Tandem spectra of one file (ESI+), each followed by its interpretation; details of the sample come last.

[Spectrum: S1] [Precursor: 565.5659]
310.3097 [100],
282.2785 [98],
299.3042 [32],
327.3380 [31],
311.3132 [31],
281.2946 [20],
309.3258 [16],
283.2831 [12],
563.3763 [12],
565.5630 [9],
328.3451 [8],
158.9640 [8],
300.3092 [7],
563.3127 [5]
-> [M+H]+ of C36H72N2O2; a weak lead is N-[2-(hexadecanoylamino)ethyl]octadecanamide, CCCCCCCCCCCCCCCCCC(=O)NCCNC(=O)CCCCCCCCCCCCCCC or something close to it. Likely class: Fatty Acyls. Observed at 785 s.
Ranked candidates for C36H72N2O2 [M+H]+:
- N-[2-(hexadecanoylamino)ethyl]octadecanamide, CCCCCCCCCCCCCCCCCC(=O)NCCNC(=O)CCCCCCCCCCCCCCC (0.64)
- none of these (0.36)
Annotated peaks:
- m/z 281.2946 C18H37N2+
- m/z 282.2785 C18H36NO+
- m/z 299.3042 C18H39N2O+
- m/z 309.3258 C20H41N2+
- m/z 310.3097 C20H40NO+
- m/z 327.3380 C20H43N2O+
- m/z 565.5630 C36H73N2O2+ (precursor)

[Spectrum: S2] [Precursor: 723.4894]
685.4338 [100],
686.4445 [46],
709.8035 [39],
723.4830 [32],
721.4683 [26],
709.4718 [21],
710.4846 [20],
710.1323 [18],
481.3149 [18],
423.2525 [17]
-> Ion formula probably C39H73NaO8P+. A better scan would help confirm this. Much of the strong signal is not assigned to this ion. Observed at 740 s.

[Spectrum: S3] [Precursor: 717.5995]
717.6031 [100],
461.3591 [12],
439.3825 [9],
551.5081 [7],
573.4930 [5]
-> Ion formula probably C43H82NaO6+. A better scan would help confirm this. Observed at 761 s.

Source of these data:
Source given for the study: food metagenome
MS platform: maXis
Study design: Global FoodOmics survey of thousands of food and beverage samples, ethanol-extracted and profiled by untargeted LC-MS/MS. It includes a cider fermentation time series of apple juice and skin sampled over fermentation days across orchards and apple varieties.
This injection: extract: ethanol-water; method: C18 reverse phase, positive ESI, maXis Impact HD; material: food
Study: GFOP - Food - Plate1-26;28
